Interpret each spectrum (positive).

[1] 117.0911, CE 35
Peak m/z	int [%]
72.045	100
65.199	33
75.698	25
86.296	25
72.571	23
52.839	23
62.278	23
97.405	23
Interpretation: Composition C6H13O2+; not identified further. A better scan would help confirm this. Much of the strong signal is not assigned to this ion. It comes off at 779 s.

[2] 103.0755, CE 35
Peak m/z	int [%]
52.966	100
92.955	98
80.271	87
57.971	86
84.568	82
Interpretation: Composition C5H11O2+; not identified further. May be an in-source fragment. Much of the strong signal is not assigned to this ion. It comes off at 780 s.

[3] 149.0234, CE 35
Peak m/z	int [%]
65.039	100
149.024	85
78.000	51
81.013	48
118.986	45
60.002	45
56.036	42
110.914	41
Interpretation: Best ion formula, uncertain: C8H5O3+. May be an in-source fragment. Much of the strong signal is not assigned to this ion. It comes off at 780 s.

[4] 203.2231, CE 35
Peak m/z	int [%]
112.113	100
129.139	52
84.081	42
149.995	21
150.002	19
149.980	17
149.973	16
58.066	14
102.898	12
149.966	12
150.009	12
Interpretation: Composition C10H27N4+; not identified further. A better scan would help confirm this. Much of the strong signal is not assigned to this ion. It comes off at 780 s.

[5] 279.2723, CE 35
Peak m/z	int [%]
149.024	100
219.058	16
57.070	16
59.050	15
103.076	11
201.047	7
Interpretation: Composition C15H36NO3+; not identified further. What was isolated is the M+1 isotope of that ion. The spectrum may be mixed. It comes off at 782 s.

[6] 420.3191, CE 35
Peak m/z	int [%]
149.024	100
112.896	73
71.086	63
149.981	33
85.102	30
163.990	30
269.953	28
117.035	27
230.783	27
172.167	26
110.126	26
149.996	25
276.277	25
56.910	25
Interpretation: Composition C26H43O4+; not identified further. What was isolated is the M+1 isotope of that ion. It comes off at 782 s.

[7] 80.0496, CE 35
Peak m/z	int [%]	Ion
80.050	100	C5H6N+ precursor
53.039	8	C4H5+ loss of HCN
63.283	2
76.251	2
Interpretation: Composition C5H6N+; not identified further. A better scan would help confirm this. It comes off at 783 s.

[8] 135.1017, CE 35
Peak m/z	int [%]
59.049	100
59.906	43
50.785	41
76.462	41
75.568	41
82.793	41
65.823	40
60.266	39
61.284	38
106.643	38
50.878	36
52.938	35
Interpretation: C6H15O3+; most likely C6H14O3 as [M+H]+. No structure assigned. Much of the strong signal is not assigned to this ion. It comes off at 783 s.

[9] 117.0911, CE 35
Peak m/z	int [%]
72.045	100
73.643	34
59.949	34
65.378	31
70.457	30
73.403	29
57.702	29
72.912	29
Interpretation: C6H13O2+; most likely C6H12O2 as [M+H]+. No structure assigned. Much of the strong signal is not assigned to this ion. It comes off at 785 s.

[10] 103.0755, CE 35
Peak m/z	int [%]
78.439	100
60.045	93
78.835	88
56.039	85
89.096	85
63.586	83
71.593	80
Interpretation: Composition C5H11O2+; not identified further. May be an in-source fragment. Much of the strong signal is not assigned to this ion. It comes off at 785 s.

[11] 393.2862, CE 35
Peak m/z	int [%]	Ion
376.261	100	C21H34N3O3+ loss of NH3
112.896	9
302.187	8
176.877	6
335.662	5
344.056	5
50.034	5
114.131	4
141.912	4
130.002	4
362.939	4
Interpretation: Best ion formula, uncertain: C21H37N4O3+. A better scan would help confirm this. It comes off at 785 s.

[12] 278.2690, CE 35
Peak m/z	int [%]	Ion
59.050	100	C3H7O+
103.076	77	C5H11O2+
57.070	36	C4H9+
71.086	33	C5H11+
85.102	27	C6H13+
121.086	14	C5H13O3+
149.024	9
Interpretation: [M+NH4]+ of C15H32O3; a weak lead is 1-[2-(2-methoxyethoxy)ethoxy]decane, CCCCCCCCCCOCCOCCOC or something close to it. Likely class: Organooxygen compounds. It comes off at 786 s.
Structure candidates for C15H32O3 [M+NH4]+, most likely first: 1-[2-(2-methoxyethoxy)ethoxy]decane, CCCCCCCCCCOCCOCCOC (0.52) | 2-(1-decoxypropan-2-yloxy)ethanol, CCCCCCCCCCOCC(C)OCCO (0.04) | none of these (0.44)

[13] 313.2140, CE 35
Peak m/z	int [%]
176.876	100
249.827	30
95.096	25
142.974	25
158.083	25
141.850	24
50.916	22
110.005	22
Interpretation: Composition C16H34KO3+; not identified further. This ion alone may not settle the call. Much of the strong signal is not assigned to this ion. It comes off at 787 s.

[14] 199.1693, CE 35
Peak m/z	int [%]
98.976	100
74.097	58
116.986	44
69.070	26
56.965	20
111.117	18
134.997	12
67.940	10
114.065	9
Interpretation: Best ion formula, uncertain: C12H23O2+. Much of the strong signal is not assigned to this ion. The spectrum may be mixed. It comes off at 787 s.

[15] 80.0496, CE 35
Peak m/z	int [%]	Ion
80.050	100	C5H6N+ precursor
53.039	6	C4H5+ loss of HCN
50.431	2
52.824	2
56.775	1
65.008	1
Interpretation: Composition C5H6N+; not identified further. A better scan would help confirm this. It comes off at 788 s.

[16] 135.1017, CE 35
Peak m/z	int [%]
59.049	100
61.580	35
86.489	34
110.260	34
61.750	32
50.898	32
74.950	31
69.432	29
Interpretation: C6H15O3+; most likely C6H14O3 as [M+H]+. No structure assigned. Much of the strong signal is not assigned to this ion. It comes off at 788 s.

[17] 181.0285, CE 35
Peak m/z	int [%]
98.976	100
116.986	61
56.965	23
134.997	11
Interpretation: Reads as inorganic or metal-containing ion. It comes off at 789 s.

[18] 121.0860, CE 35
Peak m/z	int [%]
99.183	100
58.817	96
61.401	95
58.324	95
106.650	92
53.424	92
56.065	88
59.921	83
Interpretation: Composition C5H13O3+; not identified further. A better scan would help confirm this. Much of the strong signal is not assigned to this ion. It comes off at 790 s.

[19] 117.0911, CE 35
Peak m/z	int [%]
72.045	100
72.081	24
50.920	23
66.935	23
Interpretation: Composition C6H13O2+; not identified further. A better scan would help confirm this. Much of the strong signal is not assigned to this ion. It comes off at 790 s.

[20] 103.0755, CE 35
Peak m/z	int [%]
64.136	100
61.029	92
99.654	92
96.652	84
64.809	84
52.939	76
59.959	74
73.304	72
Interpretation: Composition C5H11O2+; not identified further. May be an in-source fragment. Much of the strong signal is not assigned to this ion. It comes off at 790 s.

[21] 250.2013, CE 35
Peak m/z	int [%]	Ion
57.034	100	C3H5O+
59.049	46	C3H7O+
176.876	28
157.123	13	C9H17O2+ loss of C3H11NO2
99.081	10	C6H11O+
211.829	9
181.098	9
87.936	9
94.930	8
220.011	7
71.959	7
77.072	7
65.965	7
65.933	7
Interpretation: C12H28NO4+; most likely C12H24O4 as [M+NH4]+. No structure assigned. A better scan would help confirm this. It comes off at 791 s.
Structure candidates for C12H24O4 [M+NH4]+, most likely first: C=CCOCC(C)OCC(C)OCC(C)O (0.31) | 2-[2-(2-prop-2-enoxypropoxy)propoxy]propan-1-ol, C=CCOC(C)COC(C)COC(C)CO (0.07) | none of these (0.62)

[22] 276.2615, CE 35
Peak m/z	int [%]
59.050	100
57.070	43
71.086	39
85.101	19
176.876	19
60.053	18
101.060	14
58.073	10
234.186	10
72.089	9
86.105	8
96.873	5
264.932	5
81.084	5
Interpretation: C16H35O3+; most likely C16H34O3 as [M+H]+. No structure assigned. What was isolated is the M+1 isotope of that ion. It comes off at 792 s.

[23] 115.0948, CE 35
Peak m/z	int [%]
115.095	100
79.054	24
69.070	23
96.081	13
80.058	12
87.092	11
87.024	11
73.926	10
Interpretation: Tentatively Caprolactam, OC1=NCCCCC1 (C6H11NO, [M+H]+). What was isolated is the M+1 isotope of that ion. The spectrum may be mixed. It comes off at 792 s.

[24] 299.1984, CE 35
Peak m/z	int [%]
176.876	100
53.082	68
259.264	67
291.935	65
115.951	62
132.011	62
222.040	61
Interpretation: Composition C15H32KO3+; not identified further. This ion alone may not settle the call. Much of the strong signal is not assigned to this ion. It comes off at 792 s.

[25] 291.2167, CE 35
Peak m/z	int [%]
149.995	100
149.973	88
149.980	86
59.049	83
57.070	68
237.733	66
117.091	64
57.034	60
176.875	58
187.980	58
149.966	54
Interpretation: Best ion formula, uncertain: C15H31O5+. Much of the strong signal is not assigned to this ion. It comes off at 793 s.

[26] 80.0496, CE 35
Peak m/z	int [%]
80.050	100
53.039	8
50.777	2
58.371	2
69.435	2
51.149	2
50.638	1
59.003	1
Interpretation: Composition C5H6N+; not identified further. A better scan would help confirm this. It comes off at 794 s.

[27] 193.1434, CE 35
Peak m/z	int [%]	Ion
59.050	100	C3H7O+
136.042	5
117.091	4	C6H13O2+ loss of C3H8O2
Interpretation: C9H21O4+; most likely C9H20O4 as [M+H]+. No structure assigned. Likely class: Organooxygen compounds. It comes off at 794 s.
Structure candidates for C9H20O4 [M+H]+, most likely first: 3-[3-(3-hydroxypropoxy)propoxy]propan-1-ol, OCCCOCCCOCCCO (0.25) | CC(CO)OCCCOCCCO (in silico) (0.07) | 1-[2-(1-hydroxypropoxy)propoxy]propan-1-ol, CCC(O)OCC(C)OC(O)CC (0.05) | none of these (0.63)

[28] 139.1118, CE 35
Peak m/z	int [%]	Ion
69.034	100	C4H5O+ loss of C5H10
139.112	70	C9H15O+ precursor
55.054	19	C4H7+ loss of C5H8O
121.040	16
93.045	14
73.039	13
72.067	12
75.051	12
Interpretation: [M+H]+ of C9H14O; a weak lead is Isophorone, CC1=CC(=O)CC(C)(C)C1 or something close to it. It comes off at 794 s.
Structure candidates for C9H14O [M+H]+, most likely first: Isophorone, CC1=CC(=O)CC(C)(C)C1 (0.21) | 2-pentylfuran, CCCCCc1ccco1 (0.05) | none of these (0.74)

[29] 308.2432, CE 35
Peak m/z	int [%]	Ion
176.876	100
57.034	94	C3H5O+
59.050	71	C3H7O+
157.123	46	C9H17O2+
175.939	26
Interpretation: Best ion formula, uncertain: C15H34NO5+. It comes off at 794 s.
Structure candidates for C15H30O5 [M+NH4]+, most likely first: C=CCOCC(C)OCC(C)OCC(C)OCC(C)O (0.33) | 2-[2-[2-(2-prop-2-enoxypropoxy)propoxy]propoxy]propan-1-ol, C=CCOC(C)COC(C)COC(C)COC(C)CO (0.05) | none of these (0.62)

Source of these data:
Source: Vibrio cholerae
Mass spectrometer: Thermo Fusion Orbitrap
Run details: method: hilic pos; strain: N16961 background; material: bacterial cells; sample source: Bacterial origin; factor: mutanat
Title: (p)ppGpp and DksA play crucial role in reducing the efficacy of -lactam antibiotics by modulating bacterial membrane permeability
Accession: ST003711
